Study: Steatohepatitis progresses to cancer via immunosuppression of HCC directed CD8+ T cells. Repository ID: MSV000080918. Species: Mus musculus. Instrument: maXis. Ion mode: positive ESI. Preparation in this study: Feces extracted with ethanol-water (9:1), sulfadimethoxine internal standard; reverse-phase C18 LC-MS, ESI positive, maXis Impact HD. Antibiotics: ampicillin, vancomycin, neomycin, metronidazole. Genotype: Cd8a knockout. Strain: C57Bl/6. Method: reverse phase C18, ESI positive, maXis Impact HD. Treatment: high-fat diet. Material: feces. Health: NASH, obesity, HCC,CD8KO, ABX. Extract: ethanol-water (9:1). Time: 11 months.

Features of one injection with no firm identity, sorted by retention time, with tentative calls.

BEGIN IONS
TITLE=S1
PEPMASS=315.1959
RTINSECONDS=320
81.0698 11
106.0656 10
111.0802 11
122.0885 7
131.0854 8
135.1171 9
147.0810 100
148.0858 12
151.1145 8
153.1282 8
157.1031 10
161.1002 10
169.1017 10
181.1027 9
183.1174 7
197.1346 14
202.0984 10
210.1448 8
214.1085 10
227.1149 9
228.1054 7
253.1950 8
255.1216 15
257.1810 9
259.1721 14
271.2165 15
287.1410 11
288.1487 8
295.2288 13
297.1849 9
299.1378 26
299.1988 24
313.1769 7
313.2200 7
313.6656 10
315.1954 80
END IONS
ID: Ion formula probably C20H27O3+.

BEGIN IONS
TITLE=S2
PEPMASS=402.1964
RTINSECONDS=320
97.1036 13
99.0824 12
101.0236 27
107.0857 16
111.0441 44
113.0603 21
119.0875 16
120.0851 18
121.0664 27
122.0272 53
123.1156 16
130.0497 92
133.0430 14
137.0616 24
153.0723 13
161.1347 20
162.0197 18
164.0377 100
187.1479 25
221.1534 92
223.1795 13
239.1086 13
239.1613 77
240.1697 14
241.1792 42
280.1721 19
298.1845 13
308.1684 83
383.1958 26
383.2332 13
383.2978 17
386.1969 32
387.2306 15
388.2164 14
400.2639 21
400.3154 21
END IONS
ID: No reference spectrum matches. No formula scored well. Small ions: 107.0857 C8H11+.

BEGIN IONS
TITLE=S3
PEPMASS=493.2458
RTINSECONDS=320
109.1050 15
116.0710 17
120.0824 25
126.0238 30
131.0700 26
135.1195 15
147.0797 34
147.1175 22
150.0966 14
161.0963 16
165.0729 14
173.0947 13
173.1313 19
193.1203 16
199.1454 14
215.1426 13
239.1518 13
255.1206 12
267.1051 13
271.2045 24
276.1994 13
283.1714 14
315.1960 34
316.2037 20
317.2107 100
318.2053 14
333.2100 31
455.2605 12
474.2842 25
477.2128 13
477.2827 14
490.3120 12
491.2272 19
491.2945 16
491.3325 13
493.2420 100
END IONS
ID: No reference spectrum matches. No formula scored well. Neutral losses: C6H8O6 to 317.2107. Small ions: 116.0710 C5H10NO2+.

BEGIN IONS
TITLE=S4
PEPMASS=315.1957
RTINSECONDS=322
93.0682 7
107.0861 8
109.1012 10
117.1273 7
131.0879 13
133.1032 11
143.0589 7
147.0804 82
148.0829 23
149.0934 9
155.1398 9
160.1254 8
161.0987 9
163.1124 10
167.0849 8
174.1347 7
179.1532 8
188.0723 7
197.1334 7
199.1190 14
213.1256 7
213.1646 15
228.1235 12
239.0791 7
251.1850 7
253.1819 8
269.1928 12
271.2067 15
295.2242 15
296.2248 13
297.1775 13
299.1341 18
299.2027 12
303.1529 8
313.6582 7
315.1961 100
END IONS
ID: Ion formula probably C20H27O3+.

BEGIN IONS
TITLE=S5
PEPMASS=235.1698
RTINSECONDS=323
75.0119 4
81.0718 4
116.9795 4
127.0792 3
129.0695 3
131.0865 5 C10H11+
133.1006 4
143.9480 3
147.1211 12
148.1251 5
153.0639 2
164.0460 5
164.9823 3
168.0931 2
173.1320 3
175.1228 3
178.1284 3
183.1533 3
184.1190 5
188.0688 2
193.0406 4
217.1595 100 C15H21O+ (H2O lost)
218.1625 23
229.1745 4
232.1216 5
232.1501 3
235.1680 49 C15H23O2+ precursor
END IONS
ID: Ion C15H23O2+, likely [M+H]+ of C15H22O2; structure open.

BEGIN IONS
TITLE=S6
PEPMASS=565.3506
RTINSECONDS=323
85.0268 5 C4H5O2+
86.0979 5 C5H12N+
120.0801 4 C8H10N+
121.1024 7 C9H13+
126.0237 25
129.1024 5 C6H13N2O+
136.0768 6 C8H10NO+
161.0918 6 C6H13N2O3+
163.1100 5 C11H15O+
176.1449 3
195.1130 5 C10H15N2O2+
199.1469 5 C15H19+
204.1073 4 C9H18NO2S+
259.1280 4
263.1263 4
276.2504 4 C15H34NO3+
277.2148 7
315.2511 4 C18H35O4+
384.1930 3
391.1745 4 C18H31O7S+
404.2453 4 C20H38NO5S+
438.3192 9 C25H44NO5+
439.3279 4
440.3391 21 C25H46NO5+
441.3369 4 C26H49O3S+
442.3392 3
462.2644 5 C26H40NO4S+
471.3052 4
520.9058 4
535.2371 4
551.2581 4
562.2884 6
562.3242 5
563.2501 6
563.3401 47
565.3528 100 C27H53N2O8S+ precursor
END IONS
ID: Ion C27H53N2O8S+, likely [M+H]+ of C27H52N2O8S; structure open. Class: Fatty Acyls. This scan alone may not settle the call.
Chance of each structure for C27H52N2O8S [M+H]+: C[N+](C)(C)CC(CC(=O)[O-])OC(=O)CCCCCCCCCCCCCCCCC(=O)NCCS(=O)(=O)O (in silico) (0.18); other (0.82)

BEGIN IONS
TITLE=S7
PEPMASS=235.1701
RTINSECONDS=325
84.0783 2
88.0441 3
95.0846 2
104.0508 4
121.1029 3
129.0718 2
130.0566 2
133.1055 5
140.0775 2
141.0656 3
142.0757 4
145.1068 2
148.1239 4
156.0566 2
158.0695 4
161.1378 3
162.1359 3
165.0671 3
167.0953 3
169.1080 3
175.1069 2
182.0594 3
189.1550 2
191.1827 2
192.0739 2
202.1354 3
204.0902 4
206.0624 5
213.0932 4
215.0767 3
217.1594 74 C15H21O+ (H2O lost)
217.1938 3
217.8178 4
218.1647 16
229.7811 2
235.1711 100 C15H23O2+ precursor
END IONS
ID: Ion formula probably C15H23O2+.

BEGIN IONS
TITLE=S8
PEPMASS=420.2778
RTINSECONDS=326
86.0955 12 C5H12N+
97.0991 8
105.0698 6 C8H9+
119.0836 8
121.1003 12 C9H13+
122.0273 15 C3H8NO2S+
123.0506 6
151.1145 8
151.1517 6
160.0451 8
161.0973 6 C11H13O+
164.0402 7
205.1068 8 C9H17O5+
217.1571 11 C15H21O+
219.1733 8 C15H23O+
239.1697 6
241.1879 6
263.2365 15 C18H31O+
265.1461 8 C12H25O4S+
275.1994 10 C18H27O2+
279.2325 21 C18H31O2+
281.2103 6 C17H29O3+
282.2141 6
299.2623 7
369.2315 6
372.2214 7 C19H34NO4S+ (C2H8O lost)
379.7695 7
400.2171 14
400.2536 10
401.2175 10
402.2350 9
402.2671 30 C21H40NO4S+ (H2O lost)
403.2433 6
418.2172 9
418.2665 17
420.2772 100 C21H42NO5S+ precursor
END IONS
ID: Ion C21H42NO5S+, likely [M+H]+ of C21H41NO5S; structure open. This scan alone may not settle the call.

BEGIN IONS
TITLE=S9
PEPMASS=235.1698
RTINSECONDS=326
82.0715 4
91.0391 3
111.1152 4
119.0836 8
121.1018 5 C9H13+
123.0802 3
123.1180 4 C9H15+
126.0863 2
128.9975 4
130.1033 3
133.0956 3
143.0883 4
145.1022 4 C11H13+ (C4H10O2 lost)
147.1165 5 C11H15+ (C4H8O2 lost)
148.1157 3
150.9872 4
155.0862 4
157.1016 3
160.1245 3
172.0373 3
175.1227 3
175.1502 4
189.0092 2
193.1561 3
196.0861 4
201.1237 6
202.1211 3
202.1342 3
215.0332 3
217.1591 100 C15H21O+ (H2O lost)
218.1630 17
225.0995 4
228.1577 3
232.0403 3
233.1004 4
235.1694 93 C15H23O2+ precursor
END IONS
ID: Ion C15H23O2+, likely [M+H]+ of C15H22O2; structure open.

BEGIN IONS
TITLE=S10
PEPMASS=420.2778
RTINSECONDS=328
83.0840 5 C6H11+
97.1015 6 C7H13+
111.1157 4 C8H15+
122.0271 14 C3H8NO2S+
123.1174 4 C9H15+
125.0976 4 C8H13O+
143.0862 4 C11H11+
147.1170 3 C11H15+
150.0561 3 C8H8NO2+
151.1135 4
164.0368 4 C5H10NO3S+
165.1292 4
179.1470 4
181.1587 4 C12H21O+
197.0802 5 C10H13O4+
245.2243 3 C18H29+
263.2379 12 C18H31O+
276.1281 5 C12H22NO4S+
277.2138 4 C18H29O2+
279.2298 8 C18H31O2+
281.2465 10 C18H33O2+
297.2374 4
350.6800 3
372.2239 4 C19H34NO4S+ (C2H8O lost)
382.2329 3
400.2089 7
400.2647 4
401.2208 3
402.2329 6
402.2690 21 C21H40NO4S+ (H2O lost)
403.2587 8
404.2668 6
418.2165 5
418.2606 13
418.3068 3
420.2784 100 C21H42NO5S+ precursor
END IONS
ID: Ion formula probably C21H42NO5S+.

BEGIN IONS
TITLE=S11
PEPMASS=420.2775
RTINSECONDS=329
81.0689 4 C6H9+
95.0876 4
97.1007 11 C7H13+
104.9999 4 C3H5O2S+
109.1002 4 C8H13+
111.1179 9 C8H15+
121.1018 7 C9H13+
122.0272 12 C3H8NO2S+
126.0220 5 C2H8NO3S+
130.0498 4 C5H8NO3+
135.1179 4 C10H15+
147.1119 3
149.1341 4 C11H17+
160.0393 4
161.1358 6 C9H21S+
165.1296 4
179.1443 8 C12H19O+
193.1587 4 C13H21O+
197.0809 19 C10H13O4+
199.1716 6
212.1119 3 C11H18NOS+
232.1388 3 C11H22NO2S+
245.2279 7
263.2377 6 C18H31O+
275.1995 4 C18H27O2+
279.2314 9 C18H31O2+
281.2462 8 C18H33O2+
297.2298 4
311.2009 6 C18H31O2S+
400.2198 6
400.2635 7
402.2659 23 C21H40NO4S+ (H2O lost)
403.2689 16
404.2603 7
418.2617 15
420.2775 100 C21H42NO5S+ precursor
END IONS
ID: Ion C21H42NO5S+, likely [M+H]+ of C21H41NO5S; structure open. This scan alone may not settle the call.

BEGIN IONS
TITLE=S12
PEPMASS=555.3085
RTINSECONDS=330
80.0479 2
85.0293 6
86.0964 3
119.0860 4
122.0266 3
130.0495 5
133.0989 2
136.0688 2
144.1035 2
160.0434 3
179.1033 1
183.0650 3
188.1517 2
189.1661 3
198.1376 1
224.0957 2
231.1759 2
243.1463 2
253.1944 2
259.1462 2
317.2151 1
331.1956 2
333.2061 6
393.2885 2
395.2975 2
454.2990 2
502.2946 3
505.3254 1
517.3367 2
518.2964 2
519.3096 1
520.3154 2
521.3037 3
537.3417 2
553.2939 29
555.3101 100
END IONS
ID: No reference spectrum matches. No formula scored well. Small ions: 144.1035 C7H14NO2+, 119.0860 C9H11+, 86.0964 C5H12N+, 85.0293 C4H5O2+.

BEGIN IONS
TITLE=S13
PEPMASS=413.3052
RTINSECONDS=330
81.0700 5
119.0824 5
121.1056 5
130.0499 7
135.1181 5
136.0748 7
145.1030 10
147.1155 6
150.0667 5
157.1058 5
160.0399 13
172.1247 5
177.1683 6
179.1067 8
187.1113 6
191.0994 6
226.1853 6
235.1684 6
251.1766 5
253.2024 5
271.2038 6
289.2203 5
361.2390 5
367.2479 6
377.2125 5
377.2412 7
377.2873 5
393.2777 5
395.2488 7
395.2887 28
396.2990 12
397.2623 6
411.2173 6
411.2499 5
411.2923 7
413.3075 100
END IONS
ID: Ion formula probably C27H41O3+.

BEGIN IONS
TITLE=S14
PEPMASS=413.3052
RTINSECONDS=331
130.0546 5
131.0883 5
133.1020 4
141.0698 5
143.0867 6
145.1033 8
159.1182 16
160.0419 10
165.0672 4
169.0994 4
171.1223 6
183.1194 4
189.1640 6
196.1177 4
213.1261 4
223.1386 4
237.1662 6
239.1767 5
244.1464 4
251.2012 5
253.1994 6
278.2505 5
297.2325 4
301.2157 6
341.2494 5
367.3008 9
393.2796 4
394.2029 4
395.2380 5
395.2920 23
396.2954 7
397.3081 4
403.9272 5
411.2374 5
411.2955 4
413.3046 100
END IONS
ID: Ion formula C27H41O3+; adduct and structure open.

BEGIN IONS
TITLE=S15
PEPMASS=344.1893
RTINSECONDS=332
79.0366 4
81.0701 7 C6H9+
84.9298 4
85.0287 28 C4H5O2+
88.0376 5 C3H6NO2+
95.0861 12 C7H11+
97.1011 4 C7H13+
121.0664 4
122.0257 6 C3H8NO2S+
133.0986 5
139.0229 16
155.1461 19
156.1475 7
195.1762 8 C13H23O+
222.1873 31 C14H24NO+
223.1701 32 C14H23O2+
224.1712 6
225.1732 5
235.1230 4
239.1469 74 C14H23OS+
240.1533 16
240.1948 10 C14H26NO2+
240.2272 4
255.1413 6 C14H23O2S+ (C3H7NO2 lost)
258.1544 5 C13H24NO2S+ (C4H6O2 lost)
263.1437 5 C16H23OS+ (CH7NO3 lost)
280.1798 7
284.1709 5
285.1725 6
301.2055 4
326.1799 16 C17H28NO3S+ (H2O lost)
327.1601 11 C17H27O4S+ (NH3 lost)
327.1783 11
328.1639 6
342.2646 84
344.1898 100 C17H30NO4S+ precursor
END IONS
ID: Ion C17H30NO4S+, likely [M+H]+ of C17H29NO4S; structure open. This scan alone may not settle the call.

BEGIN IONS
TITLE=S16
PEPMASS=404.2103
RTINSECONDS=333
85.0281 13 C4H5O2+
93.0676 12
97.0641 40 C6H9O+
109.1060 16
113.0565 13
119.0868 20 C9H11+
122.0277 60 C3H8NO2S+
125.0608 18 C7H9O2+
127.1105 30 C8H15O+
130.0515 63 C5H8NO3+
143.0887 17 C8H15S+
159.1193 12 C9H19S+
162.0208 15 C5H8NO3S+
164.0368 62 C5H10NO3S+
165.0952 12 C7H17O2S+
166.0331 17
187.1518 18 C11H23S+
189.0917 13 C12H13O2+
195.1752 38 C13H23O+
213.2383 13
221.1552 16
223.1693 100 C14H23O2+
224.1817 15
241.1797 48 C14H25O3+
242.1859 18
298.1840 19 C16H28NO2S+
301.1177 12
308.1751 13
331.2703 15
370.2040 14
387.2022 18
388.2127 32
389.2146 13
389.2610 14
402.2375 14
402.2736 21
END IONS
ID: Ion formula probably C19H34NO6S+. This scan alone may not settle the call.
